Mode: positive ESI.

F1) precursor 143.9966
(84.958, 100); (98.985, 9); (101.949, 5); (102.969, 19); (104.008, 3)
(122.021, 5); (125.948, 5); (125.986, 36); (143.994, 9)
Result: Likely inorganic or metal-containing ion. Eluted at 0.2 min.

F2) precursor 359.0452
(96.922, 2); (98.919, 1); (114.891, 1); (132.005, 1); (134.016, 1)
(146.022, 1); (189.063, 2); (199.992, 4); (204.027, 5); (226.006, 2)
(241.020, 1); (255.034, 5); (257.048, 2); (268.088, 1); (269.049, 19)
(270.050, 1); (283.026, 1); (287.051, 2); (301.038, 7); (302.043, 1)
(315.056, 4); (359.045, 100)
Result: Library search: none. Ranked ion formulas (unconfirmed): C15H11N4O5S+ (90% of fragment height). Losses from the precursor: CO2 to 315.056. Eluted at 0.2 min.

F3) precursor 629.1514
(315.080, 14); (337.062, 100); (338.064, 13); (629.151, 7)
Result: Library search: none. Ranked ion formulas (unconfirmed): C30H29O15+ (95% of fragment height). Eluted at 0.3 min.

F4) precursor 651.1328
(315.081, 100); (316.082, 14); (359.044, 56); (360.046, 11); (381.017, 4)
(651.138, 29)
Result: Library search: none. Ranked ion formulas (unconfirmed): C30H28NaO15+ (98% of fragment height). Eluted at 0.3 min.

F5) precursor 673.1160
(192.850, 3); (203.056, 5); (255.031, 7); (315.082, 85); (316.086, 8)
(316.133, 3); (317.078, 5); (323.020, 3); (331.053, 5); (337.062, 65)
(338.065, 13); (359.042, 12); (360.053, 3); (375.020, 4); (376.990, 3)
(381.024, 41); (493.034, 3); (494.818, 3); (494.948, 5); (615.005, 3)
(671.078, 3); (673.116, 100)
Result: The ion at 337.062 would be the monomer if this is a proton-bound dimer. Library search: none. Ranked ion formulas (unconfirmed): C34H25O15+ (88% of fragment height). Eluted at 0.3 min.

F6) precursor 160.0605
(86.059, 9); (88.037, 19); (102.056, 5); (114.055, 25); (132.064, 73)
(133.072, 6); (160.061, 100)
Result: Ion formula C6H10NO4+; adduct and structure open. This scan alone may not settle the call. Eluted at 0.3 min.
Peaks:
  m/z 160.061 C6H10NO4+ precursor
  m/z 132.064 C5H10NO3+ loss of CO
  m/z 114.055 C5H8NO2+ loss of CH2O2
  m/z 102.056 C4H8NO2+ loss of C2H2O2
  m/z 86.059 C4H8NO+ loss of C2H2O3
Ranked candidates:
  9% 2-(2-oxomorpholin-4-yl)acetic acid, O=C(O)CN1CCOC(=O)C1 as [M+H]+
  6% N-(2-hydroxyethyl)iminodiacetic acid, O=C(O)CN(CCO)CC(=O)O as [M+H-H2O]+
  85% none of these

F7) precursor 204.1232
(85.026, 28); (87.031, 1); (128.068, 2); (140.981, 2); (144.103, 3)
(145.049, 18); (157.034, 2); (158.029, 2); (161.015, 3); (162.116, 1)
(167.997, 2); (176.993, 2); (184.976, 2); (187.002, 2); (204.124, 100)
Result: Ion formula C9H18NO4+; adduct and structure open. Eluted at 0.4 min.

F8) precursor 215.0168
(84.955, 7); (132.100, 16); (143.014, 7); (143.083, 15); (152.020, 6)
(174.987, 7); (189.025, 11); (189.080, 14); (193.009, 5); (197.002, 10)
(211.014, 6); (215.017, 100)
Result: Best ion formula, uncertain: C6H8NaO7+. This scan alone may not settle the call. Eluted at 0.4 min.

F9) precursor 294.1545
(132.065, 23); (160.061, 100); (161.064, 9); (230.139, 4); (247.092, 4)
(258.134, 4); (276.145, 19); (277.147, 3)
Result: Likely formula C12H23NO7 ([M+H]+, ion C12H24NO7+). Likely class: Carboxylic acids and derivatives. Eluted at 0.4 min.
Peaks:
  m/z 276.145 C12H22NO6+ loss of H2O
  m/z 258.134 C12H20NO5+ loss of 2 H2O
  m/z 230.139 C11H20NO4+ loss of CH2O2 + H2O
  m/z 160.061 C6H10NO4+ loss of C6H14O3
  m/z 132.065 C5H10NO3+ loss of C7H14O4

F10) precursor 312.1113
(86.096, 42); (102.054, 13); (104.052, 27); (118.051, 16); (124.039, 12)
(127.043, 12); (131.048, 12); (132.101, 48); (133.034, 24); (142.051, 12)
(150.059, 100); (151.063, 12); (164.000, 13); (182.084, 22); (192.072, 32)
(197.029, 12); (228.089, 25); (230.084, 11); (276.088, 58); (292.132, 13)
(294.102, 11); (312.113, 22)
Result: Best ion formula, uncertain: C11H22NO7S+. Eluted at 0.5 min.
Peaks:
  m/z 312.113 C11H22NO7S+ precursor
  m/z 294.102 C11H20NO6S+ loss of H2O
  m/z 276.088 C11H18NO5S+ loss of 2 H2O
  m/z 230.084 C10H16NO3S+ loss of CH6O4
  m/z 197.029 C9H9O3S+ loss of C2H13NO4
  m/z 182.084 C6H16NO3S+ loss of C5H6O4
  m/z 164.000 C4H6NO4S+ loss of C7H16O3
  m/z 150.059 C5H12NO2S+ loss of C6H10O5
  m/z 142.051 C6H8NO3+ loss of C5H14O4S
  m/z 132.101 C6H14NO2+ loss of C5H8O5S
  m/z 131.048 C9H7O+ loss of C2H15NO6S
  m/z 124.039 C6H6NO2+ loss of C5H16O5S
  m/z 118.051 C4H8NO3+ loss of C7H14O4S
  m/z 104.052 C4H10NS+
  m/z 102.054 C4H8NO2+
  m/z 86.096 C5H12N+
Ranked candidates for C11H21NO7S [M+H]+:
  34% CSCCC(NC1(CO)OC(CO)C(O)C1O)C(=O)O
  66% none of these

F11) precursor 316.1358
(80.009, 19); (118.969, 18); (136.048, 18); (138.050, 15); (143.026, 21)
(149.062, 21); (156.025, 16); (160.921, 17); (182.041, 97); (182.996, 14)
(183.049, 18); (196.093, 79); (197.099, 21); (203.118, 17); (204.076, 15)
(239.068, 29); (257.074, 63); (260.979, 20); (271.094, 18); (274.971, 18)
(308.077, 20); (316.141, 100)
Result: Ion formula C12H23NNaO7+; adduct and structure open. This scan alone may not settle the call. Eluted at 0.6 min.

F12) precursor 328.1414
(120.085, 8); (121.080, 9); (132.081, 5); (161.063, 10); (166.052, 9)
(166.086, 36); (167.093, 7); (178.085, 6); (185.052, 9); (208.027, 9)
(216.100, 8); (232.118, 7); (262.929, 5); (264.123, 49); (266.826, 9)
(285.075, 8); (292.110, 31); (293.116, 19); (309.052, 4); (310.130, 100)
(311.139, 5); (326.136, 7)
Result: Likely formula C15H21NO7 ([M+H]+, ion C15H22NO7+). This scan alone may not settle the call. Eluted at 0.7 min.
Peaks:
  m/z 310.130 C15H20NO6+ loss of H2O
  m/z 264.123 C14H18NO4+ loss of CH2O2 + H2O
  m/z 232.118 C10H18NO5+ loss of C5H4O2
  m/z 178.085 C10H12NO2+ loss of C5H10O5
  m/z 166.086 C9H12NO2+ loss of C6H10O5
  m/z 166.052 C8H8NO3+ loss of C7H14O4
  m/z 132.081 C9H10N+ loss of C6H12O7

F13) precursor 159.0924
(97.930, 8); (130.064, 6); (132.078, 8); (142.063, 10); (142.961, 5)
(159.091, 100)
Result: Best ion formula, uncertain: C10H11N2+. Eluted at 1.3 min.

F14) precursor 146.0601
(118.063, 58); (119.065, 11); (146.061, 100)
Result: Best ion formula, uncertain: C9H8NO+. This scan alone may not settle the call. Eluted at 1.3 min.

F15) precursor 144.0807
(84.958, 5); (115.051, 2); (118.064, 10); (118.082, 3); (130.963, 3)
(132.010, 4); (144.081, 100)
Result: Best ion formula, uncertain: C10H10N+. This scan alone may not settle the call. Eluted at 1.4 min.

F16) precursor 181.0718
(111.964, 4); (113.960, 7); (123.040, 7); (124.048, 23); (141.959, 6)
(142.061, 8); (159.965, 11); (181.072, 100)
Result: Ion formula C7H9N4O2+; adduct and structure open. Eluted at 1.7 min.

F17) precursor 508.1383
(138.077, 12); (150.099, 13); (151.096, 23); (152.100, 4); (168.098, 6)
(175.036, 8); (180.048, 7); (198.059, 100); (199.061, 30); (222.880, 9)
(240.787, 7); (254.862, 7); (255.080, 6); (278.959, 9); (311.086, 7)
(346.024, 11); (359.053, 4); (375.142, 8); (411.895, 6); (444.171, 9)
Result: Best ion formula, uncertain: C22H26N3O9S+. Eluted at 2.1 min.
Peaks:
  m/z 444.171 C22H26N3O7+ loss of O2S
  m/z 346.024 C12H12NO9S+ loss of C10H14N2
  m/z 180.048 C9H10NOS+
  m/z 175.036 C5H7N2O5+
  m/z 168.098 C4H14N3O4+
  m/z 151.096 C6H15O4+
  m/z 138.077 C4H12NO4+
Ranked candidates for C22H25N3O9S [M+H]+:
  14% COc1c(C)cnc(CS(=O)c2nc3ccc(OC4OC(C(=O)O)C(O)C(O)C4O)cc3[nH]2)c1C (in silico)
  86% none of these

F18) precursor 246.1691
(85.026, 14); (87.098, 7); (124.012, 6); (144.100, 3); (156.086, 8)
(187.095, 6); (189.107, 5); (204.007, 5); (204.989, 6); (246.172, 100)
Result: Best ion formula, uncertain: C12H24NO4+. Eluted at 2.2 min.

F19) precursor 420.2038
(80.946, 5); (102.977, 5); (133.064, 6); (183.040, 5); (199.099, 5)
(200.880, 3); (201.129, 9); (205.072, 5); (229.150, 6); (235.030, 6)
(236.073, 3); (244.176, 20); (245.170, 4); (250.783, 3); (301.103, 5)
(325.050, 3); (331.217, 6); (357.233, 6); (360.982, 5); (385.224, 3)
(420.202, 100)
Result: Best ion formula, uncertain: C22H30NO7+. This scan alone may not settle the call. Eluted at 2.2 min.

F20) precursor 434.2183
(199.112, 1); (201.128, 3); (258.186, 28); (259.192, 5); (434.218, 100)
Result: Tentatively dextrorphan O-glucuronide, CN1CCC23CCCCC2C1Cc1ccc(OC2OC(C(=O)O)C(O)C(O)C2O)cc13 or a related isomer (C23H31NO7, [M+H]+). Likely class: Morphinans. Eluted at 2.2 min.
Peaks:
  m/z 434.218 C23H32NO7+ precursor
  m/z 259.192 C14H27O4+ loss of C9H5NO3
  m/z 258.186 C17H24NO+ loss of C6H8O6
  m/z 201.128 C14H17O+
  m/z 199.112 C14H15O+
Ranked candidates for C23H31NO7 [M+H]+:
  68% dextrorphan O-glucuronide, CN1CCC23CCCCC2C1Cc1ccc(OC2OC(C(=O)O)C(O)C(O)C2O)cc13
  3% C[N+]1(C2OC(C(=O)[O-])C(O)C(O)C2O)CCC23CCCCC2C1Cc1ccc(O)cc13 (in silico)
  29% none of these

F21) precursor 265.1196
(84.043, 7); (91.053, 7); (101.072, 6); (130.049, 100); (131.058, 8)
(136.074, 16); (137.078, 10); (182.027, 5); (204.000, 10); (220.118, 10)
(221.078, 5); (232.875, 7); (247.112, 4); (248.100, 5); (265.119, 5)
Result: Likely Phenylacetylglutamine, NC(=O)CCC(NC(=O)Cc1ccccc1)C(=O)O (C13H16N2O4, [M+H]+). Likely class: Carboxylic acids and derivatives. Eluted at 2.2 min.
Peaks:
  m/z 265.119 C13H17N2O4+ precursor
  m/z 136.074 C8H10NO+ (*NC(=O)Cc1ccccc1)
  m/z 130.049 C5H8NO3+ (*C(CCC(N)=O)C(=O)O)
  m/z 101.072 C4H9N2O+ loss of C9H8O3
  m/z 91.053 C7H7+ benzyl/tropylium
  m/z 84.043 C4H6NO+ loss of C9H11NO3
Ranked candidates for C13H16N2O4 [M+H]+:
  88% Phenylacetylglutamine, NC(=O)CCC(NC(=O)Cc1ccccc1)C(=O)O
  12% none of these

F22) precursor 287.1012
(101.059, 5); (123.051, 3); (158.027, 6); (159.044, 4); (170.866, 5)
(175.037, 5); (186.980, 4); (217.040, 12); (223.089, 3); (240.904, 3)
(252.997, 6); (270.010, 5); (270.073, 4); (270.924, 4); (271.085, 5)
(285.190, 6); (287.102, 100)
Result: Best ion formula, uncertain: C13H16N2NaO4+. This scan alone may not settle the call. Eluted at 2.2 min.

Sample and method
Source: Homo sapiens
Acquired on: maXis
Preparation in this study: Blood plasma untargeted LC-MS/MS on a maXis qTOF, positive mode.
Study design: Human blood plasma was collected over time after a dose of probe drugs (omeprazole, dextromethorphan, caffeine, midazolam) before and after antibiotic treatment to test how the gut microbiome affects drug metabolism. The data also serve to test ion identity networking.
Sample: treatment: probe drugs (omeprazole, dextromethorphan, caffeine, midazolam); clinical group: before antibiotics; time: 060 min after dosing; method: LC-MS/MS positive mode maXis; material: blood plasma
Data set: INN - Drug Metabolism Blood
Keywords: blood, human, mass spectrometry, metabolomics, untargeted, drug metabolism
